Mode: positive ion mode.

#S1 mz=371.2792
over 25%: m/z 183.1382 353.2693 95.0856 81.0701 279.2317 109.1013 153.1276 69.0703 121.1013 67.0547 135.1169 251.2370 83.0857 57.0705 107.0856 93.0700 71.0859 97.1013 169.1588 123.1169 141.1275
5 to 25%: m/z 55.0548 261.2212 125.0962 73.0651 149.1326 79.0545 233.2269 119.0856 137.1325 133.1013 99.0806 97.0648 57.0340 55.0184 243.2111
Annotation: Tentatively the lipid MG 18:2;O (C21H38O5, [M+H]+). Retention 5.2 min.
Peaks: 55.0184 = C3H3O+; 55.0548 = C4H7+; 57.0340 = C3H5O+; 57.0705 = C4H9+; 67.0547 = C5H7+; 69.0703 = C5H9+; 71.0859 = C5H11+; 73.0651 = C4H9O+; 79.0545 = C6H7+; 81.0701 = C6H9+; 83.0857 = C6H11+; 93.0700 = C7H9+; 95.0856 = C7H11+; 97.0648 = C6H9O+; 97.1013 = C7H13+; 99.0806 = C6H11O+; 107.0856 = C8H11+; 109.1013 = C8H13+; 119.0856 = C9H11+; 123.1169 = C9H15+; 137.1325 = C10H17+; 141.1275 = C9H17O+; 149.1326 = C11H17+; 153.1276 = C10H17O+; 169.1588 = C11H21O+; 183.1382 = C11H19O2+ (loss of C10H20O3); 233.2269 = C17H29+ (loss of C4H10O5); 243.2111 = C18H27+ (loss of C3H12O5); 251.2370 = C17H31O+ (loss of C4H8O4); 261.2212 = C18H29O+ (loss of C3H10O4); 279.2317 = C18H31O2+ (loss of C3H8O3); 353.2693 = C21H37O4+ (loss of H2O)

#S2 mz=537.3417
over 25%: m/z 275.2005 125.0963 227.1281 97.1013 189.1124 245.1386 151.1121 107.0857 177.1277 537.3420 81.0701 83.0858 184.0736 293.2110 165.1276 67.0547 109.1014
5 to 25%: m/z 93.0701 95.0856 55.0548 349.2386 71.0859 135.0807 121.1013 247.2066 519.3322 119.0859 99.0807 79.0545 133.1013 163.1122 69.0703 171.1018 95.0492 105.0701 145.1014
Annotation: Precursor loses H2O to 519.3322. Formula candidates: C30H49O8+ (100% of fragment height). If right, neutral C30H48O8, [M+H]+. If C30H49O8+: main product ions: 519.3322 C30H47O7+, 349.2386 C21H33O4+, 293.2110 C18H29O3+, 275.2005 C18H27O2+, 247.2066 C17H27O+, 245.1386 C12H21O5+, 227.1281 C12H19O4+, 189.1124 C9H17O4+, 177.1277 C12H17O+, 171.1018 C9H15O3+, 165.1276 C11H17O+, 163.1122 C11H15O+, 151.1121 C10H15O+, 145.1014 C11H13+, 135.0807 C9H11O+, 119.0859 C9H11+, 109.1014 C8H13+, 107.0857 C8H11+, 105.0701 C8H9+, 99.0807 C6H11O+, 97.1013 C7H13+, 95.0856 C7H11+, 95.0492 C6H7O+, 93.0701 C7H9+, 83.0858 C6H11+, 81.0701 C6H9+, 79.0545 C6H7+, 71.0859 C5H11+, 69.0703 C5H9+, 67.0547 C5H7+, 55.0548 C4H7+. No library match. Retention 5.2 min.

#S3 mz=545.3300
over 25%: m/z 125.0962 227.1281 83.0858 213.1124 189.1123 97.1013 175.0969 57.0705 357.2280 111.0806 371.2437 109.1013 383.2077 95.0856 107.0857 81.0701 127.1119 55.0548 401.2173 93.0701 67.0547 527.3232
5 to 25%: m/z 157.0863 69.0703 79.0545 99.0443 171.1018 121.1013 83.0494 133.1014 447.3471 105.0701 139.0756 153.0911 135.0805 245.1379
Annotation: Best ion formula, uncertain: C28H49O10+. Retention 5.3 min.
Peaks: 55.0548 = C4H7+; 57.0705 = C4H9+; 67.0547 = C5H7+; 69.0703 = C5H9+; 79.0545 = C6H7+; 81.0701 = C6H9+; 83.0494 = C5H7O+; 83.0858 = C6H11+; 93.0701 = C7H9+; 95.0856 = C7H11+; 97.1013 = C7H13+; 99.0443 = C5H7O2+; 105.0701 = C8H9+; 107.0857 = C8H11+; 109.1013 = C8H13+; 111.0806 = C7H11O+; 127.1119 = C8H15O+; 135.0805 = C9H11O+; 139.0756 = C8H11O2+; 153.0911 = C9H13O2+; 157.0863 = C8H13O3+; 171.1018 = C9H15O3+; 175.0969 = C8H15O4+; 189.1123 = C9H17O4+; 213.1124 = C11H17O4+; 227.1281 = C12H19O4+; 245.1379 = C12H21O5+; 357.2280 = C19H33O6+ (loss of C9H16O4); 371.2437 = C20H35O6+ (loss of C8H14O4); 383.2077 = C20H31O7+ (loss of C8H18O3); 401.2173 = C20H33O8+ (loss of C8H16O2); 527.3232 = C28H47O9+ (loss of H2O)

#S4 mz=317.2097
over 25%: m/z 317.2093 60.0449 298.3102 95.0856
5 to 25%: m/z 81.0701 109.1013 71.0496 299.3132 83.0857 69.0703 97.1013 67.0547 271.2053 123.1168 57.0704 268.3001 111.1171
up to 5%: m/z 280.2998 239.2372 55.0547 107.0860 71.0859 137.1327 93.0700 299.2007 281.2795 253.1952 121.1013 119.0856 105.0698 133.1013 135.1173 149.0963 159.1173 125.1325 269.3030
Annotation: Best ion formula, uncertain: C18H30NaO3+. Retention 5.3 min.
Peaks: 55.0547 = C4H7+; 57.0704 = C4H9+; 67.0547 = C5H7+; 69.0703 = C5H9+; 71.0496 = C4H7O+; 71.0859 = C5H11+; 81.0701 = C6H9+; 83.0857 = C6H11+; 93.0700 = C7H9+; 95.0856 = C7H11+; 97.1013 = C7H13+; 105.0698 = C8H9+; 107.0860 = C8H11+; 109.1013 = C8H13+; 111.1171 = C8H15+; 119.0856 = C9H11+ (loss of C9H19NaO3); 123.1168 = C9H15+ (loss of C9H15NaO3); 125.1325 = C9H17+ (loss of C9H13NaO3); 137.1327 = C10H17+ (loss of C8H13NaO3); 149.0963 = C10H13O+ (loss of C8H17NaO2); 159.1173 = C12H15+ (loss of C6H15NaO3); 271.2053 = C17H28NaO+ (loss of CH2O2); 317.2093 = precursor

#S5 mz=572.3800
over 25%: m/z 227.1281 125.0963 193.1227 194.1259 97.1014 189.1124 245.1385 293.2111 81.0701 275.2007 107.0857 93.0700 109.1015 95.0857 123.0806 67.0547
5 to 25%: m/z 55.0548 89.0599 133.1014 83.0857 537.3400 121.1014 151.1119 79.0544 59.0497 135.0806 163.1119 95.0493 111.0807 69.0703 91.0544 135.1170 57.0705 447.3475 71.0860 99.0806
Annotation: Likely formula C30H50O9 ([M+NH4]+, ion C30H54NO9+). A better scan would help confirm this. Retention 5.3 min.
Peaks: 55.0548 = C4H7+; 57.0705 = C4H9+; 59.0497 = C3H7O+; 67.0547 = C5H7+; 69.0703 = C5H9+; 71.0860 = C5H11+; 79.0544 = C6H7+; 81.0701 = C6H9+; 83.0857 = C6H11+; 89.0599 = C4H9O2+; 91.0544 = C7H7+; 93.0700 = C7H9+; 95.0493 = C6H7O+; 95.0857 = C7H11+; 97.1014 = C7H13+; 99.0806 = C6H11O+; 107.0857 = C8H11+; 109.1015 = C8H13+; 111.0807 = C7H11O+; 135.0806 = C9H11O+; 151.1119 = C10H15O+; 163.1119 = C11H15O+; 189.1124 = C9H17O4+; 193.1227 = C12H17O2+; 227.1281 = C12H19O4+; 245.1385 = C12H21O5+; 275.2007 = C18H27O2+; 293.2111 = C18H29O3+; 447.3475 = C28H47O4+ (loss of C2H7NO5); 537.3400 = C30H49O8+ (loss of H2O + NH3)

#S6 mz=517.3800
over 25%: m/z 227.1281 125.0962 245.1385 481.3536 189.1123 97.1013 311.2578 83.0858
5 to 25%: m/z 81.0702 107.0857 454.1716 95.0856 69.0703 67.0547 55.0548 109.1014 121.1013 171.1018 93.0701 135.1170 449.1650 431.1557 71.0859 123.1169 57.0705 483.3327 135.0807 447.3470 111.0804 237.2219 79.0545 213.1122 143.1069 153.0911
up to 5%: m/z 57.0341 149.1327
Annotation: Low-mass fragments fit 123.1169 C9H15+, 109.1014 C8H13+, 107.0857 C8H11+, 97.1013 C7H13+, 95.0856 C7H11+, 93.0701 C7H9+, 83.0858 C6H11+, 81.0702 C6H9+, 79.0545 C6H7+, 71.0859 C5H11+, 69.0703 C5H9+, 67.0547 C5H7+, 57.0705 C4H9+, 55.0548 C4H7+. Formula: undetermined. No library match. Retention 5.3 min.

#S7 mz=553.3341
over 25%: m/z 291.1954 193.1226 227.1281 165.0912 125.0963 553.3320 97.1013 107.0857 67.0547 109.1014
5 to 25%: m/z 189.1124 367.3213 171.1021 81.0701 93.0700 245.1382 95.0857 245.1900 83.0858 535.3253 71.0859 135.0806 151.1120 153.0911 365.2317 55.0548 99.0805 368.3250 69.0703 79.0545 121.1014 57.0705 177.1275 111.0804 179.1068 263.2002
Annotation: Best ion formula, uncertain: C28H50NaO9+. Retention 5.3 min.
Peaks: 55.0548 = C4H7+; 57.0705 = C4H9+; 67.0547 = C5H7+; 69.0703 = C5H9+; 71.0859 = C5H11+; 79.0545 = C6H7+; 81.0701 = C6H9+; 83.0858 = C6H11+; 93.0700 = C7H9+; 95.0857 = C7H11+; 97.1013 = C7H13+; 99.0805 = C6H11O+; 107.0857 = C8H11+; 109.1014 = C8H13+; 111.0804 = C7H11O+; 135.0806 = C9H11O+; 151.1120 = C10H15O+; 153.0911 = C9H13O2+; 165.0912 = C10H13O2+; 171.1021 = C9H15O3+; 177.1275 = C12H17O+; 179.1068 = C11H15O2+; 189.1124 = C9H17O4+; 193.1226 = C12H17O2+; 227.1281 = C12H19O4+; 245.1382 = C12H21O5+; 245.1900 = C17H25O+; 367.3213 = C23H43O3+ (loss of C5H7NaO6); 535.3253 = C28H48NaO8+ (loss of H2O); 553.3320 = precursor

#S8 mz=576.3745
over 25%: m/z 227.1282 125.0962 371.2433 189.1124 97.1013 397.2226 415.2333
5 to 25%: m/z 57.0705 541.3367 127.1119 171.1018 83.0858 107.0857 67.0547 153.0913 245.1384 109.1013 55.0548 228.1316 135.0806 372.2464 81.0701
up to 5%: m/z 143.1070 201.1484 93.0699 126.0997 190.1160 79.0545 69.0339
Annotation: Best ion formula, uncertain: C29H54NO10+. Retention 5.3 min.
Peaks: 55.0548 = C4H7+; 57.0705 = C4H9+; 67.0547 = C5H7+; 81.0701 = C6H9+; 83.0858 = C6H11+; 97.1013 = C7H13+; 107.0857 = C8H11+; 109.1013 = C8H13+; 127.1119 = C8H15O+; 135.0806 = C9H11O+; 143.1070 = C8H15O2+; 153.0913 = C9H13O2+; 171.1018 = C9H15O3+; 189.1124 = C9H17O4+; 201.1484 = C11H21O3+; 227.1282 = C12H19O4+; 245.1384 = C12H21O5+; 371.2433 = C20H35O6+; 415.2333 = C21H35O8+ (loss of C8H19NO2); 541.3367 = C29H49O9+ (loss of H2O + NH3)

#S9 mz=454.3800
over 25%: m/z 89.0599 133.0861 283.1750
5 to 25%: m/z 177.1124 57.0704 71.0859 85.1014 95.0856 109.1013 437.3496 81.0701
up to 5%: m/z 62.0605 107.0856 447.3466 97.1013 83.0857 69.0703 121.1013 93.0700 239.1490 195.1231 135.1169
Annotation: Low-mass fragments fit 109.1013 C8H13+, 95.0856 C7H11+, 89.0599 C4H9O2+, 85.1014 C6H13+, 81.0701 C6H9+, 71.0859 C5H11+, 57.0704 C4H9+. Often a marker: 89.0599 (polyethylene glycol unit); isomers are possible. Formula: undetermined. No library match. Retention 5.3 min.

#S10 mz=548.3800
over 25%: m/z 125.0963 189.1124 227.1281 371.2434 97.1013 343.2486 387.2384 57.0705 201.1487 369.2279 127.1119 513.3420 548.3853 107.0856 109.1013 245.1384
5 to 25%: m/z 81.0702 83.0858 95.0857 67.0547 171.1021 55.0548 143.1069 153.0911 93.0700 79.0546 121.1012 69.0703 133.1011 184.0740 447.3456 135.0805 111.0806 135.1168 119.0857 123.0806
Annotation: Best ion formula, uncertain: C28H54NO9+. Retention 5.3 min.
Peaks: 55.0548 = C4H7+; 57.0705 = C4H9+; 67.0547 = C5H7+; 69.0703 = C5H9+; 79.0546 = C6H7+; 81.0702 = C6H9+; 83.0858 = C6H11+; 93.0700 = C7H9+; 95.0857 = C7H11+; 97.1013 = C7H13+; 107.0856 = C8H11+; 109.1013 = C8H13+; 111.0806 = C7H11O+; 119.0857 = C9H11+; 127.1119 = C8H15O+; 135.0805 = C9H11O+; 143.1069 = C8H15O2+; 153.0911 = C9H13O2+; 171.1021 = C9H15O3+; 184.0740 = C9H12O4+•; 189.1124 = C9H17O4+; 201.1487 = C11H21O3+; 227.1281 = C12H19O4+; 245.1384 = C12H21O5+; 343.2486 = C19H35O5+; 371.2434 = C20H35O6+ (loss of C8H19NO3); 387.2384 = C20H35O7+ (loss of C8H19NO2); 513.3420 = C28H49O8+ (loss of H2O + NH3); 548.3853 = precursor

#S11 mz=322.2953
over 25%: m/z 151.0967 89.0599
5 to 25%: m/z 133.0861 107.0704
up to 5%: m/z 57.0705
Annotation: Likely 2-[2-(2-undecoxyethoxy)ethoxy]ethanol, CCCCCCCCCCCOCCOCCOCCO or a close isomer (C17H36O4, [M+NH4]+). Class: Organooxygen compounds. Retention 5.3 min.
Peaks: 107.0704 = C4H11O3+; 151.0967 = C6H15O4+ (loss of C11H25N)
Candidates for C17H36O4 [M+NH4]+, with the chance of each: 2-[2-(2-undecoxyethoxy)ethoxy]ethanol, CCCCCCCCCCCOCCOCCOCCO 71%; something else 29%

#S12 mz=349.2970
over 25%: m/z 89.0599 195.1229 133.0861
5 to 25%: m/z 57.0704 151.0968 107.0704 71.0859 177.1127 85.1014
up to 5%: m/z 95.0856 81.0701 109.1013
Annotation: Tentatively 2-[2-[2-(2-undecoxyethoxy)ethoxy]ethoxy]ethanol, CCCCCCCCCCCOCCOCCOCCOCCO or a related isomer (C19H40O5, [M+H]+). Class: Organooxygen compounds. Retention 5.3 min.
Peaks: 57.0704 = C4H9+; 71.0859 = C5H11+; 85.1014 = C6H13+; 95.0856 = C7H11+; 107.0704 = C4H11O3+; 151.0968 = C6H15O4+ (loss of C13H26O); 195.1229 = C8H19O5+ (loss of C11H22)
Candidates for C19H40O5 [M+H]+, with the chance of each: 2-[2-[2-(2-undecoxyethoxy)ethoxy]ethoxy]ethanol, CCCCCCCCCCCOCCOCCOCCOCCO 54%; 2-[2-[2-[2-(3-methyldecoxy)ethoxy]ethoxy]ethoxy]ethanol, CCCCCCCC(C)CCOCCOCCOCCOCCO 5%; something else 41%

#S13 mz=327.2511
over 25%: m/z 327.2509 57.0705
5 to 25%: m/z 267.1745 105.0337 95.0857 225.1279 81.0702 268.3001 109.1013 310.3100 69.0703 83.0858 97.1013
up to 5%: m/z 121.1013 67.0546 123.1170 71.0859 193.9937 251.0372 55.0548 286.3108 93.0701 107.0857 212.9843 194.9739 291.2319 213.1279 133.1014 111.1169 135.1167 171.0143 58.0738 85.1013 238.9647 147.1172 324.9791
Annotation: Best ion formula, uncertain: C19H35O4+. A better scan would help confirm this. Retention 5.3 min.
Peaks: 55.0548 = C4H7+; 57.0705 = C4H9+; 67.0546 = C5H7+; 69.0703 = C5H9+; 71.0859 = C5H11+; 81.0702 = C6H9+; 83.0858 = C6H11+; 85.1013 = C6H13+; 93.0701 = C7H9+; 95.0857 = C7H11+; 97.1013 = C7H13+; 105.0337 = C7H5O+; 107.0857 = C8H11+; 109.1013 = C8H13+; 111.1169 = C8H15+; 123.1170 = C9H15+; 147.1172 = C11H15+ (loss of C8H20O4); 291.2319 = C19H31O2+ (loss of 2 H2O); 327.2509 = precursor

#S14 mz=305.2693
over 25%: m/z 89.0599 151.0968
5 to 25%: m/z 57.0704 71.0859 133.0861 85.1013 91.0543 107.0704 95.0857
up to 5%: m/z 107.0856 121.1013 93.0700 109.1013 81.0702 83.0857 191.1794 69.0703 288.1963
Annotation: Tentatively 2-[2-(2-undecoxyethoxy)ethoxy]ethanol, CCCCCCCCCCCOCCOCCOCCO or a related isomer (C17H36O4, [M+H]+). Class: Organooxygen compounds. Retention 5.3 min.
Peaks: 57.0704 = C4H9+; 71.0859 = C5H11+; 81.0702 = C6H9+; 83.0857 = C6H11+; 85.1013 = C6H13+; 91.0543 = C7H7+; 93.0700 = C7H9+; 95.0857 = C7H11+; 107.0704 = C4H11O3+ (loss of C13H26O); 107.0856 = C8H11+ (loss of C9H26O4); 109.1013 = C8H13+ (loss of C9H24O4); 151.0968 = C6H15O4+ (loss of C11H22); 191.1794 = C14H23+ (loss of C3H14O4)
Candidates for C17H36O4 [M+H]+, with the chance of each: 2-[2-(2-undecoxyethoxy)ethoxy]ethanol, CCCCCCCCCCCOCCOCCOCCO 62%; something else 38%

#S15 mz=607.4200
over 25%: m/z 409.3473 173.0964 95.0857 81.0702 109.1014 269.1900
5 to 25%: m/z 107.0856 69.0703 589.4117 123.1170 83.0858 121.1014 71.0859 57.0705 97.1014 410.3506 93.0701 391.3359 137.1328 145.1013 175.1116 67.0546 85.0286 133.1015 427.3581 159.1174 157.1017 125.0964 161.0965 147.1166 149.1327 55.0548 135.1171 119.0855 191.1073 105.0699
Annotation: Likely formula C35H58O8 ([M+H]+, ion C35H59O8+). Retention 5.4 min.
Peaks: 55.0548 = C4H7+; 57.0705 = C4H9+; 67.0546 = C5H7+; 69.0703 = C5H9+; 71.0859 = C5H11+; 81.0702 = C6H9+; 83.0858 = C6H11+; 85.0286 = C4H5O2+; 93.0701 = C7H9+; 95.0857 = C7H11+; 97.1014 = C7H13+; 105.0699 = C8H9+; 107.0856 = C8H11+; 109.1014 = C8H13+; 119.0855 = C9H11+; 123.1170 = C9H15+; 137.1328 = C10H17+; 145.1013 = C11H13+; 147.1166 = C11H15+; 149.1327 = C11H17+; 157.1017 = C12H13+; 159.1174 = C12H15+; 161.0965 = C11H13O+; 173.0964 = C12H13O+; 175.1116 = C12H15O+; 191.1073 = C12H15O2+; 269.1900 = C19H25O+; 409.3473 = C29H45O+ (loss of C6H14O7); 427.3581 = C29H47O2+ (loss of C6H12O6); 589.4117 = C35H57O7+ (loss of H2O)

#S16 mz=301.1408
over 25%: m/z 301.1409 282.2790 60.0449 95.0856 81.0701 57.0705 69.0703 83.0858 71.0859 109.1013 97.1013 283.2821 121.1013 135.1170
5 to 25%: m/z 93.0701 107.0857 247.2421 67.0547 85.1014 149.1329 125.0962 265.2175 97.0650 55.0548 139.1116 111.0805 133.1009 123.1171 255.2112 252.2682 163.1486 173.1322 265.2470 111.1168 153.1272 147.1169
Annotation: Likely formula C16H22O4 ([M+Na]+, ion C16H22NaO4+). A better scan would help confirm this. Retention 5.4 min.
Peaks: 55.0548 = C4H7+; 57.0705 = C4H9+; 67.0547 = C5H7+; 69.0703 = C5H9+; 71.0859 = C5H11+; 81.0701 = C6H9+; 83.0858 = C6H11+; 85.1014 = C6H13+; 93.0701 = C7H9+; 95.0856 = C7H11+; 97.0650 = C6H9O+; 97.1013 = C7H13+; 107.0857 = C8H11+ (loss of C8H11NaO4); 109.1013 = C8H13+ (loss of C8H9NaO4); 111.0805 = C7H11O+ (loss of C9H11NaO3); 111.1168 = C8H15+ (loss of C8H7NaO4); 123.1171 = C9H15+ (loss of C7H7NaO4); 139.1116 = C9H15O+ (loss of C7H7NaO3); 147.1169 = C11H15+ (loss of C5H7NaO4); 149.1329 = C11H17+ (loss of C5H5NaO4); 153.1272 = C10H17O+ (loss of C6H5NaO3); 163.1486 = C12H19+ (loss of C4H3NaO4); 173.1322 = C13H17+ (loss of C3H5NaO4); 301.1409 = precursor

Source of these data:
Sample origin: Homo sapiens
Instrument: Q Exactive
Extract: ethanol-water (9:1)
Material: vagina
Method: C18 positive ESI, Q Exactive
Clinical group: healthy
Study: Amerindians UrbanizationGradient
